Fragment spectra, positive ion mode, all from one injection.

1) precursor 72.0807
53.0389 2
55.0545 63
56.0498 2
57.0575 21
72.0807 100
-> Ion formula C4H10N+; adduct and structure open. Elutes at 1153 s.
Annotated peaks: 55.0545: C4H7+ (loss of NH3); 72.0807: precursor

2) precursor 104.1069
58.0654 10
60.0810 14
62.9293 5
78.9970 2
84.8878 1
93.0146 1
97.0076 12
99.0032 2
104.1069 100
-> Tentatively Choline, C[N+](C)(C)CCO or a related isomer (C5H14NO, [M]+). Elutes at 1159 s.
Structure candidates for C5H14NO [M]+, most likely first: Choline, C[N+](C)(C)CCO (46%); something else (54%)
Annotated peaks: 58.0654: C3H8N+ (loss of C2H6O); 60.0810: C3H10N+ (loss of C2H4O); 104.1069: precursor

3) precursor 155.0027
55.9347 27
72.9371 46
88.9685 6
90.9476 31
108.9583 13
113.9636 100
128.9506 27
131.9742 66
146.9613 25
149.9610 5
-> Likely inorganic or metal-containing ion. Elutes at 1161 s.

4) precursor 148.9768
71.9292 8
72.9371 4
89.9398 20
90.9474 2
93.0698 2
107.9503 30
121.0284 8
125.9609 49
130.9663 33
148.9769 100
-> Likely inorganic or metal-containing ion. Elutes at 1152 s.

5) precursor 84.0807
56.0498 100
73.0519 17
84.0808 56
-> Ion formula probably C5H10N+. Elutes at 1155 s.
Annotated peaks: 56.0498: C3H6N+ (loss of C2H4); 84.0808: precursor

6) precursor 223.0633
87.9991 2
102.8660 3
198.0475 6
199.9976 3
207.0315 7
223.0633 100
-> Likely siloxane background ion. A better scan would help confirm this. Elutes at 1158 s.

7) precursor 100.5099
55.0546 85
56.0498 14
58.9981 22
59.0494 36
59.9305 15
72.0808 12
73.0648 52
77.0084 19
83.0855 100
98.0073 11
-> Unassigned. Elutes at 1160 s.

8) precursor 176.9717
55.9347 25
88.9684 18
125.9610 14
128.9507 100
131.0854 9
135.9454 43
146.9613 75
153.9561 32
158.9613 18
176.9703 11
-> Likely inorganic or metal-containing ion. Elutes at 1149 s.

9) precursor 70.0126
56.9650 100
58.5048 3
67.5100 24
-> Likely inorganic or metal-containing ion. A better scan would help confirm this. Elutes at 1156 s.

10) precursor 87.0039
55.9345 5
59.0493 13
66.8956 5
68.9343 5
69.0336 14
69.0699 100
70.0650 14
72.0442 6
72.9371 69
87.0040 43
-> Unassigned. Elutes at 1163 s.

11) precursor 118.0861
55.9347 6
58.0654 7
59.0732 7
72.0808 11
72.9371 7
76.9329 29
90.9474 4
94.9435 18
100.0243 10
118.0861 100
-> Ion formula C5H12NO2+; adduct and structure open. Elutes at 1157 s.

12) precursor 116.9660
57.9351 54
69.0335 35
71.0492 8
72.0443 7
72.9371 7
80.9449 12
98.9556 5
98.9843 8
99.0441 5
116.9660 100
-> Likely inorganic or metal-containing ion. Elutes at 1166 s.

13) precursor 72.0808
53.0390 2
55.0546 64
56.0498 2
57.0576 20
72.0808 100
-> Ion formula C4H10N+; adduct and structure open. Elutes at 1167 s.
Annotated peaks: 55.0546: C4H7+ (loss of NH3); 72.0808: precursor

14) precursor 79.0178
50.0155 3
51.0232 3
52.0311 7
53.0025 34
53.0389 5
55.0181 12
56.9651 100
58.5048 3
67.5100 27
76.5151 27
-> Ion formula C5H3O+; adduct and structure open. May be an in-source fragment. Some main peaks are unassigned, so the spectrum may be mixed. Elutes at 1160 s.

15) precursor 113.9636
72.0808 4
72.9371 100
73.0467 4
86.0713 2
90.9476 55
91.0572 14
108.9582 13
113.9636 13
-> Reads as iron adduct ion (FeC2H4NO+). Elutes at 1164 s.

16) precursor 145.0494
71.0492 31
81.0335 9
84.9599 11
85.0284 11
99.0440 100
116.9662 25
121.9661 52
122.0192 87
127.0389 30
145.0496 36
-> Ion formula C6H9O4+; adduct and structure open. Elutes at 1162 s.

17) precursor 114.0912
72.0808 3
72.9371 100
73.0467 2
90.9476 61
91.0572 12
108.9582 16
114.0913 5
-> Ion formula probably C6H12NO+. Some main peaks are unassigned, so the spectrum may be mixed. Elutes at 1158 s.

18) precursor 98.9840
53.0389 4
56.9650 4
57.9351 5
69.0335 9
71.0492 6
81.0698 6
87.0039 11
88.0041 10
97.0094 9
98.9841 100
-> No annotation. Elutes at 1150 s.

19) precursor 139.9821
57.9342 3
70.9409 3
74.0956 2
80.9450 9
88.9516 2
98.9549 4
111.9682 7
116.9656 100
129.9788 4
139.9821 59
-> Likely inorganic or metal-containing ion. Elutes at 1160 s.

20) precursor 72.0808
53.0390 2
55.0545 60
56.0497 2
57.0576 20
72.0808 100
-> Ion C4H10N+, likely [M+H]+ of C4H9N; structure open. Elutes at 1160 s.
Structure candidates, most likely first: Pyrrolidine, C1CCNC1 as [M+H]+ (12%); 1-amino-2-methylpropan-2-ol, CC(C)(O)CN as [M+H-H2O]+ (5%); something else (83%)
Annotated peaks: 55.0545: C4H7+ (loss of NH3); 72.0808: precursor

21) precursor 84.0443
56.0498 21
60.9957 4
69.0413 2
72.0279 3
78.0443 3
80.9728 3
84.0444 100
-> Ion C4H6NO+, likely [M+H]+ of C4H5NO; structure open. Elutes at 1167 s.
Annotated peaks: 56.0498: C3H6N+ (loss of CO); 84.0444: precursor

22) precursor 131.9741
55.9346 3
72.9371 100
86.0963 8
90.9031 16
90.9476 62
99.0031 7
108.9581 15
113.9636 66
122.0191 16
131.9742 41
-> Likely inorganic or metal-containing ion. Elutes at 1151 s.

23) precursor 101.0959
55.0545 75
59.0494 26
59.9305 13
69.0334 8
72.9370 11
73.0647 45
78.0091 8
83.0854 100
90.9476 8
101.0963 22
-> Ion C6H13O+, likely [M+H]+ of C6H12O; structure open. Elutes at 1149 s.
Annotated peaks: 55.0545: C4H7+ (loss of C2H6O); 59.0494: C3H7O+ (loss of C3H6); 73.0647: C4H9O+ (loss of C2H4); 83.0854: C6H11+ (loss of H2O); 101.0963: precursor

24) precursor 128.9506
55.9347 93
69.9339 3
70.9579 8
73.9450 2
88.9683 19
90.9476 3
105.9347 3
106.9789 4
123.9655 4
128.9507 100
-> Likely inorganic or metal-containing ion. Elutes at 1158 s.

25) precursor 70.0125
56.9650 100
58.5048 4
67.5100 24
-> Likely inorganic or metal-containing ion. A better scan would help confirm this. Elutes at 1164 s.

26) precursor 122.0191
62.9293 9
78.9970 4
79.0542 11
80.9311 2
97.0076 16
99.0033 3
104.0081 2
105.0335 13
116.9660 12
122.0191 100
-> Precursor loses H2O to 104.0081. Elutes at 1151 s.

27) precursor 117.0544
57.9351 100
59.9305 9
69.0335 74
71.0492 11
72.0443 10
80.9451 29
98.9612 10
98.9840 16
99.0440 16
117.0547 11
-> Ion C5H9O3+, likely [M+H]+ of C5H8O3; structure open. Elutes at 1160 s.

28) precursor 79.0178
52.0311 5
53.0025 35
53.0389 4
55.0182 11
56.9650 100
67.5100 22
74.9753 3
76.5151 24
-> Ion formula C5H3O+; adduct and structure open. May be an in-source fragment. Some main peaks are unassigned, so the spectrum may be mixed. Elutes at 1153 s.

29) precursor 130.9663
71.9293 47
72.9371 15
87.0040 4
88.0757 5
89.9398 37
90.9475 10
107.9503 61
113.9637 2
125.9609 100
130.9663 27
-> Likely inorganic or metal-containing ion. Elutes at 1150 s.

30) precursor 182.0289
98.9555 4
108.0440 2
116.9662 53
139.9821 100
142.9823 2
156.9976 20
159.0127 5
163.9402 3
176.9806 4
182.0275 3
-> Likely inorganic or metal-containing ion. Elutes at 1166 s.

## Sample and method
Organism or sample type: Homo sapiens
Preparation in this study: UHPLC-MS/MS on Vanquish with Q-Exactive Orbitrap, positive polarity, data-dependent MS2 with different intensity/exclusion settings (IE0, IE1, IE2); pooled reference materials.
Sample: material: stool; extract: wet; method: LC-MS/MS positive, data-dependent MS2 setting IE0; treatment: omnivore diet
Title: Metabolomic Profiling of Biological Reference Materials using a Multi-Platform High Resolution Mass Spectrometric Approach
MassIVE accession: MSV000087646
